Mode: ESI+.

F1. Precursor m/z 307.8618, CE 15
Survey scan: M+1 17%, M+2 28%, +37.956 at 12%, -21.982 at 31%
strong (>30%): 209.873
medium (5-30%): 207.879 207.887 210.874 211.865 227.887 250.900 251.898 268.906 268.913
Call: Reads as inorganic or metal-containing ion. Estimated probability 0.80. Eluted at 18.0 min.

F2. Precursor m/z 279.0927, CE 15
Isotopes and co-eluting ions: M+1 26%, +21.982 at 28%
strong (>30%): 201.047 [C12H10OP+ (C6H6 lost)]
medium (5-30%): 116.931 128.061 171.036 172.869 173.054 183.034 202.049 279.090 279.096 [precursor]
Call: [M+H]+ of C18H15OP; best candidate, uncertain: Triphenylphosphine oxide, O=P(c1ccccc1)(c1ccccc1)c1ccccc1. Class: Benzene and substituted derivatives. Estimated probability 0.69. Eluted at 16.9 min.
Possible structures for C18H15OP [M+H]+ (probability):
Triphenylphosphine oxide, O=P(c1ccccc1)(c1ccccc1)c1ccccc1 0.69
not listed 0.31

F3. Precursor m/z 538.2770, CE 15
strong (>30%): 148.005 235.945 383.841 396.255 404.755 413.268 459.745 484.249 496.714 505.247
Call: Ion formula probably C26H45NNaO7S+. A better scan would help confirm this. Much of the strong signal is not assigned to this ion. The spectrum may be mixed. Eluted at 18.3 min.

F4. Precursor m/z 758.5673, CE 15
strong (>30%): 184.073 [C5H15NO4P+]
medium (5-30%): 110.071 120.082 [C8H10N+] 124.999 [C2H6O4P+] 129.104 136.077 [C8H10NO+] 172.088 185.074 755.090 758.571 [precursor]
Call: Likely formula C42H80NO8P ([M+H]+, ion C42H81NO8P+). Class: Glycerophospholipids. Estimated probability 0.81. The spectrum may be mixed. Eluted at 15.9 min.

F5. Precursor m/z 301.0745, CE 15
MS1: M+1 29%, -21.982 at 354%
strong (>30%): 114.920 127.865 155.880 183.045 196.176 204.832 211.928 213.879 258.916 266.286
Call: Ion formula C18H15NaOP+; adduct and structure open. Another ion of the same compound would help confirm this. Much of the strong signal is not assigned to this ion. Eluted at 17.5 min.

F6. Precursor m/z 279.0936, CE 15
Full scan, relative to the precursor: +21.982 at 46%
strong (>30%): 201.046 [C12H10OP+ (C6H6 lost)]
medium (5-30%): 154.081 170.029 171.032 173.054 202.051 231.241 279.090
weak (<5%): 248.966
Call: [M+H]+ of C18H15OP; best candidate, uncertain: Triphenylphosphine oxide, O=P(c1ccccc1)(c1ccccc1)c1ccccc1. Class: Benzene and substituted derivatives. A better scan would help confirm this. Estimated probability 0.70. Eluted at 17.7 min.
Possible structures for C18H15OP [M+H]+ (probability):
Triphenylphosphine oxide, O=P(c1ccccc1)(c1ccccc1)c1ccccc1 0.70
not listed 0.30

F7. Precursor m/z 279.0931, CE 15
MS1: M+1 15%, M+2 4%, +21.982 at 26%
strong (>30%): 201.047 [C12H10OP+ (C6H6 lost)]
medium (5-30%): 107.004 129.070 170.030 171.033 172.866 173.055 199.030 202.048
weak (<5%): 236.997
Call: [M+H]+ of C18H15OP; best candidate, uncertain: Triphenylphosphine oxide, O=P(c1ccccc1)(c1ccccc1)c1ccccc1. Class: Benzene and substituted derivatives. Estimated probability 0.58. Eluted at 17.1 min.
Possible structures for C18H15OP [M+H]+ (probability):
Triphenylphosphine oxide, O=P(c1ccccc1)(c1ccccc1)c1ccccc1 0.58
not listed 0.42

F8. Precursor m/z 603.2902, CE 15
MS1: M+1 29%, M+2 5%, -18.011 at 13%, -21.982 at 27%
strong (>30%): 155.011 [C3H8O5P+] 269.226 [C20H29+] 287.237 [C20H31O+] 361.272
medium (5-30%): 105.069 [C8H9+] 119.086 [C9H11+] 131.086 [C10H11+] 157.103 203.179 289.249
Call: Ion formula probably C29H48O11P+. Estimated probability 0.73. Eluted at 15.8 min.

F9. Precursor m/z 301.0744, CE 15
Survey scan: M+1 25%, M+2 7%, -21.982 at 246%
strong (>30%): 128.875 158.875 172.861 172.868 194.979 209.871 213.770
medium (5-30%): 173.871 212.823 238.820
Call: Ion formula C18H15NaOP+; adduct and structure open. Another ion of the same compound would help confirm this. Much of the strong signal is not assigned to this ion. Eluted at 16.9 min.

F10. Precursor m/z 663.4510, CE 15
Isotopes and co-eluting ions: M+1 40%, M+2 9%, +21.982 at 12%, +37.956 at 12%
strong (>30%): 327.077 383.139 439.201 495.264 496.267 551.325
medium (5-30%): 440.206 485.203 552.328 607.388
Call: Ion formula probably C42H64O4P+. The call may need more than this one scan. Eluted at 15.3 min.

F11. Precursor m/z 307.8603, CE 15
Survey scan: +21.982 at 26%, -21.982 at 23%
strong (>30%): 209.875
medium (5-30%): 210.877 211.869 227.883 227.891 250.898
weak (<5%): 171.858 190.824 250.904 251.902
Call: Reads as inorganic or metal-containing ion. Estimated probability 0.80. Eluted at 18.9 min.

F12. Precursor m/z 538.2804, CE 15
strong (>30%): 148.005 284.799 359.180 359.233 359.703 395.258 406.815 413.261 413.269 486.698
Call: Ion formula C26H45NNaO7S+; adduct and structure open. A better scan would help confirm this. The spectrum may be mixed. Eluted at 17.1 min.

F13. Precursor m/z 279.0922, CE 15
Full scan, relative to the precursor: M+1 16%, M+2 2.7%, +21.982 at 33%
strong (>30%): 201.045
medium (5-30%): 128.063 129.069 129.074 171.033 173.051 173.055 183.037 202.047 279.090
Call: Ion formula C18H16OP+; adduct and structure open. A better scan would help confirm this. Eluted at 16.6 min.

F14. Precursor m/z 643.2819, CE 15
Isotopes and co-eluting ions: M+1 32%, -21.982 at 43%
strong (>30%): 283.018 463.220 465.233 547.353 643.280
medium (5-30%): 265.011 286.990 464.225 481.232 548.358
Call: Candidate ion formulas, none certain: C31H44N2NaO11+ (81% of fragment height); C29H49NaO12P+ (85% of fragment height). Neutral losses: C6H10O5 to 481.232. Eluted at 15.7 min.

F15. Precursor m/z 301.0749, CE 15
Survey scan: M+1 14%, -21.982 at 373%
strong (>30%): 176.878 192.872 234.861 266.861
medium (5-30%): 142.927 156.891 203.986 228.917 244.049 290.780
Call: Ion formula probably C18H15NaOP+. Another ion of the same compound would help confirm this. Much of the strong signal is not assigned to this ion. Eluted at 19.4 min.

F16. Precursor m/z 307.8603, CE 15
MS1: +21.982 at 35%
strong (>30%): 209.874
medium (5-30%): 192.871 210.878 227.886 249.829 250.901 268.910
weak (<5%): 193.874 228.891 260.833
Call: Reads as inorganic or metal-containing ion. Estimated probability 0.80. Eluted at 17.1 min.

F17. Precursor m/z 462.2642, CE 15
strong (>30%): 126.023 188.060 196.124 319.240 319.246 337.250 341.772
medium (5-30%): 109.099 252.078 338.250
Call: No confident match or formula. The spectrum may be mixed. Eluted at 17.9 min.

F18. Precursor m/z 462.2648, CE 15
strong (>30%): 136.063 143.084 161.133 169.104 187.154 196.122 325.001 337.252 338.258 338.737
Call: Fragments with one fitting formula: 161.133 C12H17+. The spectrum may be mixed. Eluted at 17.3 min.

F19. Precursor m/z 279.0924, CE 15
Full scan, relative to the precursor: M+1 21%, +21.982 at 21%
strong (>30%): 201.046 [C12H10OP+ (C6H6 lost)] 279.090
medium (5-30%): 129.070 154.079 171.036 173.050 202.048 213.891 279.096 [precursor]
weak (<5%): 172.867
Call: [M+H]+ of C18H15OP; best candidate, uncertain: Triphenylphosphine oxide, O=P(c1ccccc1)(c1ccccc1)c1ccccc1. Class: Benzene and substituted derivatives. A better scan would help confirm this. Estimated probability 0.57. Eluted at 16.2 min.
Possible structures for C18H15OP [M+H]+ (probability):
Triphenylphosphine oxide, O=P(c1ccccc1)(c1ccccc1)c1ccccc1 0.57
not listed 0.43

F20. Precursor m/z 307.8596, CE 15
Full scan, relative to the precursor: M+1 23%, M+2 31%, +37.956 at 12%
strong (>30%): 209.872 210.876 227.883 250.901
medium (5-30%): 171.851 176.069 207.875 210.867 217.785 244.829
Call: Reads as inorganic or metal-containing ion. A better scan would help confirm this. Estimated probability 0.76. Eluted at 18.6 min.

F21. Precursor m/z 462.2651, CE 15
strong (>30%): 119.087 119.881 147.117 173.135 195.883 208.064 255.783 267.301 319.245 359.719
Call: Fragments with one fitting formula: 147.117 C11H15+. The spectrum may be mixed. Eluted at 17.0 min.

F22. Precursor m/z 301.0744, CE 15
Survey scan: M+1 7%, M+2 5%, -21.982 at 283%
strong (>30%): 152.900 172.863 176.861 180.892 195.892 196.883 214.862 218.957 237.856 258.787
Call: Ion formula C18H15NaOP+; adduct and structure open. Another ion of the same compound would help confirm this. Much of the strong signal is not assigned to this ion. Eluted at 18.1 min.

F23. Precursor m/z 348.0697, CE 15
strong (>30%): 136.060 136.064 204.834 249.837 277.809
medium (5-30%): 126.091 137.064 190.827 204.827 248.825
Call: [M+H]+ of C10H14N5O7P; a weak lead is adenosine 5'-monophosphate, Nc1ncnc2c1ncn2C1OC(COP(=O)(O)O)C(O)C1O or something close to it. Much of the strong signal is not assigned to this ion. The spectrum may be mixed. Eluted at 18.4 min.

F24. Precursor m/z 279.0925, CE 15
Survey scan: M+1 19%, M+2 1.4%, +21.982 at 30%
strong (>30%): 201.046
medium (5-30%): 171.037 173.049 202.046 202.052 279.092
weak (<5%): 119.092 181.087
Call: Ion formula C18H16OP+; adduct and structure open. A better scan would help confirm this. Eluted at 18.6 min.

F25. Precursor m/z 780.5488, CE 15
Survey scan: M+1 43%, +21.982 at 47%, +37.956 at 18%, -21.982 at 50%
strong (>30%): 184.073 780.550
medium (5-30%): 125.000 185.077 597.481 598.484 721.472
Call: Ion formula probably C42H80NNaO8P+. Estimated probability 0.62. Eluted at 15.8 min.

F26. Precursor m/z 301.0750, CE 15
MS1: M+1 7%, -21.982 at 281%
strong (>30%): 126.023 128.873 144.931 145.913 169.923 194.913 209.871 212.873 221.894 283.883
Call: Ion formula probably C18H15NaOP+. Another ion of the same compound would help confirm this. Much of the strong signal is not assigned to this ion. Eluted at 18.5 min.

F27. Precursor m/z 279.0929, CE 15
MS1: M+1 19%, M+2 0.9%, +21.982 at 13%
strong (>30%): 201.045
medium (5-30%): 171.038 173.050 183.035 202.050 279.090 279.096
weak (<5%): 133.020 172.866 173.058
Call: Ion formula C18H16OP+; adduct and structure open. A better scan would help confirm this. Eluted at 18.3 min.

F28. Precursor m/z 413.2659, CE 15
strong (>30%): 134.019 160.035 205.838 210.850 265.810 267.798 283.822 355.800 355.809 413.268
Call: Unassigned. The spectrum may be mixed. Eluted at 17.8 min.

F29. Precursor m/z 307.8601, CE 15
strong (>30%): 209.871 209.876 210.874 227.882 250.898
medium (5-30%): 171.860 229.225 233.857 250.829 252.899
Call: Reads as inorganic or metal-containing ion. A better scan would help confirm this. Estimated probability 0.78. The spectrum may be mixed. Eluted at 17.4 min.

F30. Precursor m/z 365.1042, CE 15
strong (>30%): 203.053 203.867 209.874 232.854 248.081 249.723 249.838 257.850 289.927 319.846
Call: Ion formula probably C12H22NaO11+. Much of the strong signal is not assigned to this ion. The spectrum may be mixed. Eluted at 18.2 min.

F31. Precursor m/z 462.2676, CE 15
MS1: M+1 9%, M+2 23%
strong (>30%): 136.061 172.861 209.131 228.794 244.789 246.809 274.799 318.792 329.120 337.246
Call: Ion formula probably C26H40NO4S+. A better scan would help confirm this. Much of the strong signal is not assigned to this ion. Eluted at 16.5 min.

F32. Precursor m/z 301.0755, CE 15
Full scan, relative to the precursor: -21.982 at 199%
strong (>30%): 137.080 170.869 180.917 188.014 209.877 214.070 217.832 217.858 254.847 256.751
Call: Ion formula probably C18H15NaOP+. Another ion of the same compound would help confirm this. Much of the strong signal is not assigned to this ion. Eluted at 18.8 min.

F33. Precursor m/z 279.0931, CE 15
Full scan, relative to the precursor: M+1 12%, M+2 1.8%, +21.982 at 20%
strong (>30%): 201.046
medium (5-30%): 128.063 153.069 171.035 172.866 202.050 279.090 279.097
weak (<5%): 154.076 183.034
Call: Ion formula probably C18H16OP+. A better scan would help confirm this. Eluted at 19.2 min.

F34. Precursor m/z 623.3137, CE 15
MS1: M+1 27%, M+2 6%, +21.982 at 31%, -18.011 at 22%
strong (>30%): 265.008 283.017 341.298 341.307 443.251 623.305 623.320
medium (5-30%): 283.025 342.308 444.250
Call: Candidate ion formulas, none certain: C23H51N4O13S+ (93% of fragment height). Eluted at 15.8 min.

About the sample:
MS platform: Waters SYNAPT G2-S
